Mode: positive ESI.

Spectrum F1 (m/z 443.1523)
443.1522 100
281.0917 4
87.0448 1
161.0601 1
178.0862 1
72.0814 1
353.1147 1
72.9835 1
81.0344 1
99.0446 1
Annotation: Fragments with one fitting formula: 99.0446 C5H7O2+, 72.0814 C4H10N+. Energy setting: 27.5.

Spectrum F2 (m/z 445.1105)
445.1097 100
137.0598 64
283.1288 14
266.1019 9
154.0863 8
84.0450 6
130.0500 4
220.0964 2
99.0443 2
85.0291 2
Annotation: Candidate ion formulas, none certain: C17H21N2O12+ 0.16. Fragments with one fitting formula: 154.0863 C8H12NO2+, 130.0500 C5H8NO3+, 84.0450 C4H6NO+. Energy setting: 27.5.

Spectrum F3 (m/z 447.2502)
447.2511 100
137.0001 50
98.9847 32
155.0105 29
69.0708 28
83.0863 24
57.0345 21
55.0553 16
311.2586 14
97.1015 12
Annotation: Candidate ion formulas, none certain: C22H40O7P+ 0.14. Fragments with one fitting formula: 97.1015 C7H13+. Energy setting: 27.5.

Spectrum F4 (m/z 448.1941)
448.1940 100 C19H26N7O6+ (precursor)
259.1188 97
302.1246 38 C14H16N5O3+
406.1724 15 C18H24N5O6+ (CH2N2 lost)
284.1137 12
107.0496 9 C7H7O+
132.0448 7 C8H6NO+
230.0929 6 C12H12N3O2+
111.0555 4 C5H7N2O+
202.0977 4 C11H12N3O+
Annotation: Tentatively NC1=NC2NCC(CNc3ccc(C(=O)NC(CCC(=O)O)C(=O)O)cc3)NC2C(=O)N1 (C19H25N7O6, [M+H]+). Energy setting: 27.5.
Chance of each structure for C19H25N7O6 [M+H]+: NC1=NC2NCC(CNc3ccc(C(=O)NC(CCC(=O)O)C(=O)O)cc3)NC2C(=O)N1 (59%); none of these (41%)

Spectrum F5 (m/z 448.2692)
448.2694 100 C25H38NO6+ (precursor)
135.0806 51 C9H11O+
90.0919 23 C4H12NO+
209.1173 14 C12H17O3+
72.0816 10 C4H10N+
350.1389 8
58.0661 7 C3H8N+
99.0446 6 C5H7O2+
335.1147 4
173.0958 3 C12H13O+
Annotation: Tentative composition C25H38NO6+. Class: Benzene and substituted derivatives. Energy setting: 27.5.
Chance of each structure for C25H38NO6 [M]+: CC(C)(c1ccc(OCC(O)CO)cc1)c1ccc(OCC(O)C[N+](C)(C)CCO)cc1 (in silico) (17%); none of these (83%)

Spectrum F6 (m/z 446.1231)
446.1231 100 C25H20NO7+ (precursor)
430.0915 17 C24H16NO7+ (CH4 lost)
345.0987 6 C21H15NO4+•
431.0997 5 C24H17NO7+•
373.0940 5 C22H15NO5+•
402.1413 4
418.1244 3
372.0849 3
386.1019 3 C23H16NO5+ (C2H4O2 lost)
402.0945 3
Annotation: Tentative composition C25H20NO7+. Energy setting: 27.5.

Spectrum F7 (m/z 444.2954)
99.0446 100 C5H7O2+
121.0651 83 C8H9O+
275.2006 73
173.1174 52 C9H17O3+
67.0551 44 C5H7+
426.2626 42 C23H38O7+•
81.0705 38 C6H9+
93.0703 38 C7H9+
95.0860 34 C7H11+
109.1015 34 C8H13+
Annotation: Tentative composition C23H42NO7+. Energy setting: 27.5.

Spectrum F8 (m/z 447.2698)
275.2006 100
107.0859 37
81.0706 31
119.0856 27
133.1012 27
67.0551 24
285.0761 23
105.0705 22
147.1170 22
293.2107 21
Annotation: Candidate ion formulas, none certain: C21H39N2O8+ 0.35. Fragments with one fitting formula: 147.1170 C11H15+, 133.1012 C10H13+, 119.0856 C9H11+, 107.0859 C8H11+, 105.0705 C8H9+, 81.0706 C6H9+. Energy setting: 27.5.

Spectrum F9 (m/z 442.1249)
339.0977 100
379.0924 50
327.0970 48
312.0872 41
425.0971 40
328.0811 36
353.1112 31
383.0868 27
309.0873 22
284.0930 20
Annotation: Candidate ion formulas, none certain: C21H20N3O8+ 0.75. Under C21H20N3O8+: assigned ions: 425.0971 C21H17N2O8+, 383.0868 C19H15N2O7+, 379.0924 C20H15N2O6+, 339.0977 C18H15N2O5+, 328.0811 C17H14NO6+, 327.0970 C17H15N2O5+, 312.0872 C17H14NO5+, 309.0873 C17H13N2O4+, 284.0930 C16H14NO4+. Energy setting: 27.5.

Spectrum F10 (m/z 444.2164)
444.2166 100 C28H30NO4+ (precursor)
414.1702 9 C26H24NO4+ (C2H6 lost)
360.1231 8 C22H18NO4+ (C6H12 lost)
346.1071 5 C21H16NO4+ (C7H14 lost)
428.1868 5 C27H26NO4+ (CH4 lost)
400.1915 4 C26H26NO3+ (C2H4O lost)
330.1124 4 C21H16NO3+
429.1935 2 C27H27NO4+•
334.1064 2 C20H16NO4+
321.1001 2 C19H15NO4+•
Annotation: Tentative composition C28H30NO4+. Energy setting: 27.5.

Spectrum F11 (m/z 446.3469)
201.1120 100 C10H17O4+
446.3473 39 C24H48NO6+ (precursor)
83.0862 15 C6H11+
111.0808 6 C7H11O+
55.0552 3
69.0707 3
157.0860 2
Annotation: Tentative composition C24H48NO6+. Energy setting: 27.5.

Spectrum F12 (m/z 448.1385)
350.1021 100 C20H16NO5+ (C5H6O2 lost)
448.1386 49 C25H22NO7+ (precursor)
335.0786 40 C19H13NO5+•
306.0767 12 C18H12NO4+
334.0705 8 C19H12NO5+
320.0537 6
334.1086 3
Annotation: Tentative composition C25H22NO7+. Energy setting: 27.5.

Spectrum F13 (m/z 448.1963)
448.1978 100 C23H30NO8+ (precursor)
107.0496 67 C7H7O+
269.1171 46 C17H17O3+
286.1438 38 C17H20NO3+
143.0493 17 C10H7O+
237.0915 11 C16H13O2+
137.0600 10 C8H9O2+
121.0648 9 C8H9O+
175.0752 8 C11H11O2+
178.0866 8 C10H12NO2+
Annotation: Tentatively COc1cc2c(cc1O)C(Cc1ccc(OC3OC(CO)C(O)C(O)C3O)cc1)NCC2 or a related isomer (C23H29NO8, [M+H]+). Class: Isoquinolines and derivatives. Energy setting: 27.5.
Chance of each structure for C23H29NO8 [M+H]+: COc1cc2c(cc1O)C(Cc1ccc(OC3OC(CO)C(O)C(O)C3O)cc1)NCC2 (18%); none of these (82%)

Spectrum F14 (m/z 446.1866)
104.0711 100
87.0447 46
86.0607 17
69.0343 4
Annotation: Candidate ion formulas, none certain: C16H32NO13+ 0.75. Under C16H32NO13+: fragments: 87.0447 C4H7O2+, 69.0343 C4H5O+. Energy setting: 27.5.

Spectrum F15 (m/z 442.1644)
442.1654 100 C27H24NO5+ (precursor)
426.1339 20 C26H20NO5+ (CH4 lost)
320.0909 15 C19H14NO4+
398.1364 8
414.1707 6 C26H24NO4+ (CO lost)
427.1404 4 C26H21NO5+•
380.1294 3 C25H18NO3+ (C2H6O2 lost)
408.1213 3
334.1068 1 C20H16NO4+
319.0846 1
Annotation: C27H24NO5+; most likely C27H24NO5 as [M]+. No structure assigned. Energy setting: 27.5.

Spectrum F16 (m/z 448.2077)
194.0812 100 C10H12NO3+
448.2080 77 C22H30N3O7+ (precursor)
137.0233 52 C7H5O3+
167.0338 24 C8H7O4+
238.1072 11 C12H16NO4+
72.0816 6 C4H10N+
312.1911 5 C15H26N3O4+
295.1646 5 C15H23N2O4+
130.0651 4
112.1123 3
Annotation: Tentative composition C22H30N3O7+. Energy setting: 27.5.

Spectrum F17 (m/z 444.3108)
136.0757 100 C8H10NO+
182.0812 56 C9H12NO3+
165.0546 53 C9H9O3+
123.0446 15 C7H7O2+
199.1333 14 C11H19O3+
119.0495 12 C8H7O+
67.0552 11 C5H7+
81.0705 10 C6H9+
444.3101 10 C27H42NO4+ (precursor)
91.0548 9 C7H7+
Annotation: Tentatively the lipid FA 18:2 amide of tyrosine (C27H41NO4, [M+H]+). Energy setting: 27.5.

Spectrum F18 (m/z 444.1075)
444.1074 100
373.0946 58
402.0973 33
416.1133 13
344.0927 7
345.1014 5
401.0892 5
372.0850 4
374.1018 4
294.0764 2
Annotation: Candidate ion formulas, none certain: C17H22N3O9S+ 0.77. If right, neutral C17H21N3O9S, [M+H]+. Under C17H22N3O9S+: peaks explained: 416.1133 C16H22N3O8S+, 402.0973 C15H20N3O8S+, 374.1018 C14H20N3O7S+, 373.0946 C16H21O8S+, 372.0850 C14H18N3O7S+, 345.1014 C15H21O7S+. Precursor loses CO to 416.1133, C2H2O to 402.0973. Energy setting: 27.5.

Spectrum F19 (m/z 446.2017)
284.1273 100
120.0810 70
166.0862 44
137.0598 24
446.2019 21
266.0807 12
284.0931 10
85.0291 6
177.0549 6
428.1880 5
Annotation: Fragments with one fitting formula: 120.0810 C8H10N+, 85.0291 C4H5O2+. Energy setting: 27.5.

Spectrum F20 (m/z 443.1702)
365.1384 100 C22H21O5+ (C2H6O3 lost)
334.1198 42 C21H18O4+•
181.0858 41 C10H13O3+
352.1305 39 C21H20O5+•
319.0966 33
337.1071 31 C20H17O5+
383.1482 27 C22H23O6+ (C2H4O2 lost)
303.1009 27
215.0700 21 C13H11O3+
321.1120 17 C20H17O4+
Annotation: C24H27O8+; most likely C24H26O8 as [M+H]+. No structure assigned. Energy setting: 27.5.

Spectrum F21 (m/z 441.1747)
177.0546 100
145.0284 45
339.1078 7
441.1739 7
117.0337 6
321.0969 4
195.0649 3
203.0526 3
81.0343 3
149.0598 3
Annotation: Candidate ion formulas, none certain: C19H30NaO10+ 0.28. Energy setting: 27.5.

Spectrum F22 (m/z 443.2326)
443.2327 100 C28H31N2O3+ (precursor)
415.2012 95 C26H27N2O3+ (C2H4 lost)
386.1622 3
Annotation: Tentative composition C28H31N2O3+. Class: Benzopyrans. Energy setting: 27.5.

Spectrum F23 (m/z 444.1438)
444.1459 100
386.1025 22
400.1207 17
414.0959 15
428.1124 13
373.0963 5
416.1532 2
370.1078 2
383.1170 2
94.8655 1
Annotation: Candidate ion formulas, none certain: C18H26N3O8S+ 0.40. Energy setting: 27.5.

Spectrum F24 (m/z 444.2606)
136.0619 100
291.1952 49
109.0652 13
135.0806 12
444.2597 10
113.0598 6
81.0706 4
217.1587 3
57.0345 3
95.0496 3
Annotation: Candidate ion formulas, none certain: C23H34N5O4+ 0.14. Fragments with one fitting formula: 136.0619 C5H6N5+, 135.0806 C9H11O+, 113.0598 C6H9O2+, 109.0652 C7H9O+. Energy setting: 27.5.

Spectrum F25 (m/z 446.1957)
446.1965 100 C27H28NO5+ (precursor)
321.0997 13 C19H15NO4+•
362.1017 9 C21H16NO5+ (C6H12 lost)
121.0651 8 C8H9O+
320.0911 7 C19H14NO4+
292.0977 7 C18H14NO3+
176.0701 5 C10H10NO2+
256.1104 5 C16H16O3+•
336.1234 5 C20H18NO4+
346.1080 4 C21H16NO4+
Annotation: Tentative composition C27H28NO5+. Energy setting: 27.5.

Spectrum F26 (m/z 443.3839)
256.2632 100 C16H34NO+
443.3831 85 C25H51N2O4+ (precursor)
214.1434 29 C11H20NO3+
88.0763 16 C4H10NO+
102.0918 14 C5H12NO+
70.0659 7 C4H8N+
125.0962 7 C8H13O+
135.0803 7 C9H11O+
170.1173 5 C9H16NO2+
107.0859 5 C8H11+
Annotation: Tentative composition C25H51N2O4+. Energy setting: 27.5.

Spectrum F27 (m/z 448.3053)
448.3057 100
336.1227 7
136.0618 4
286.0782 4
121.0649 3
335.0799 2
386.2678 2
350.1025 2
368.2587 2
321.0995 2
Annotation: Fragments with one fitting formula: 136.0618 C5H6N5+, 121.0649 C8H9O+. Energy setting: 27.5.

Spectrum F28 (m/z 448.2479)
448.2480 100 C28H34NO4+ (precursor)
335.1152 19 C20H17NO4+•
348.1224 16 C21H18NO4+
317.1046 15 C20H15NO3+•
320.0914 15 C19H14NO4+
334.1064 13 C20H16NO4+
418.2036 13
416.2232 8 C27H30NO3+ (CH4O lost)
306.1124 6 C19H16NO3+
316.0980 6
Annotation: Tentatively CCCCCCCCc1c2[n+](cc3c(OC)c(OC)ccc13)CCc1cc3c(cc1-2)OCO3 (C28H34NO4, [M]+). Energy setting: 27.5.
Chance of each structure for C28H34NO4 [M]+: CCCCCCCCc1c2[n+](cc3c(OC)c(OC)ccc13)CCc1cc3c(cc1-2)OCO3 (60%); CCCCCCCCc1c2c(OC)c(OC)ccc2cc2[n+]1CCc1cc3c(cc1-2)OCO3 (7%); none of these (33%)

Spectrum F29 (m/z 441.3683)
240.2319 100 C15H30NO+
230.2478 19 C14H32NO+
423.3954 15
72.0451 13 C3H6NO+
212.2370 7 C14H30N+
258.2430 6 C15H32NO2+
184.1325 5 C10H18NO2+
57.0708 3
121.1014 3
238.1799 3
Annotation: Tentative composition C25H49N2O4+. Energy setting: 27.5.
Chance of each structure for C25H48N2O4 [M+H]+: CCCCCCC(O)CC=CCCCCCCCC(=O)NCCC[N+](C)(C)CC(=O)[O-] (18%); none of these (82%)

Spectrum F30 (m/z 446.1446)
284.0916 100 C16H14NO4+
446.1438 73 C22H24NO9+ (precursor)
190.0498 22 C10H8NO3+
178.0497 16 C9H8NO3+
338.1252 9
266.0800 6
160.0392 4
136.0756 4
162.0552 4
84.0815 2
Annotation: C22H24NO9+; most likely C22H23NO9 as [M+H]+. No structure assigned. Energy setting: 27.5.

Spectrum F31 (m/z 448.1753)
448.1737 100 C26H26NO6+ (precursor)
376.1176 70 C22H18NO5+ (C4H8O lost)
336.1226 27 C20H18NO4+
407.0943 12
321.0992 11 C19H15NO4+•
320.0907 9 C19H14NO4+
121.0653 8 C8H9O+
348.1227 8 C21H18NO4+
348.0880 7 C20H14NO5+
361.0963 7
Annotation: Tentative composition C26H26NO6+. Energy setting: 27.5.

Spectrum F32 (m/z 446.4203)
446.4211 100 C26H56NO4+ (precursor)
384.3835 66 C24H50NO2+ (C2H6O2 lost)
340.3577 26 C22H46NO+
146.1175 14 C7H16NO2+
70.0660 12 C4H8N+
132.1018 11 C6H14NO2+
88.0763 5 C4H10NO+
322.3468 4
102.0918 4 C5H12NO+
57.0707 3 C4H9+
Annotation: Tentatively CCCCCCCCCCCCCCCCCCN(CCOCCO)CCOCCO or a related isomer (C26H55NO4, [M+H]+). Class: Organonitrogen compounds. Energy setting: 27.5.
Chance of each structure for C26H55NO4 [M+H]+: CCCCCCCCCCCCCCCCCCN(CCOCCO)CCOCCO (68%); none of these (32%)

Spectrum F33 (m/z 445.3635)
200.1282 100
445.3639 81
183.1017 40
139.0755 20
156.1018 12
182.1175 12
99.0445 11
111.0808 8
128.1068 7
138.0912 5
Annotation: Candidate ion formulas, none certain: C24H49N2O5+ 0.73. Under C24H49N2O5+: main product ions: 200.1282 C10H18NO3+, 183.1017 C10H15O3+, 182.1175 C10H16NO2+, 156.1018 C8H14NO2+, 139.0755 C8H11O2+, 138.0912 C8H12NO+, 128.1068 C7H14NO+, 111.0808 C7H11O+, 99.0445 C5H7O2+. Energy setting: 27.5.

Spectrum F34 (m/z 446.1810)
284.1281 100 C17H18NO3+
446.1814 31 C23H28NO8+ (precursor)
Annotation: C23H28NO8+; most likely C23H27NO8 as [M+H]+. No structure assigned. Energy setting: 27.5.

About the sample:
Source given for the study: Coptis chinensis
Mass spectrometer: Q Exactive
Dataset: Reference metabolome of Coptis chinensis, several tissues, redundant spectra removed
